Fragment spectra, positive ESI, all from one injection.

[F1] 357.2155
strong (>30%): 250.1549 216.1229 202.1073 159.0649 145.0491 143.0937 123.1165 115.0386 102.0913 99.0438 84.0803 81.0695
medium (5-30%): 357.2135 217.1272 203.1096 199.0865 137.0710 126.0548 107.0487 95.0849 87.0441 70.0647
Probably not a sample metabolite as such: magnesium adduct ion, MgC17H34N2O2Cl+. (p = 0.51). RT = 338 s

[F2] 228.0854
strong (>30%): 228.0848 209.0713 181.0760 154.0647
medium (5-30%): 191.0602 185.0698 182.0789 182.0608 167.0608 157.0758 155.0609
Likely formula C13H10N2O2 ([M+H]+, ion C13H11N2O2+). What was isolated is the M+1 isotope of that ion. (p = 0.92). RT = 378 s

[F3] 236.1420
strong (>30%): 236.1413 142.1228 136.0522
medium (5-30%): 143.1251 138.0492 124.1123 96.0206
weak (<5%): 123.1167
Small ions: 142.1228 C8H16NO+. RT = 382 s

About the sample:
Organism or sample type: Burkholderia
Instrument: impact
Sample: strain: Burkholderia cenocepacia J2315; extract: ethyl acetate; genotype: hmgA variant; medium: LB
Title: Burkholderia trimethoprim LB
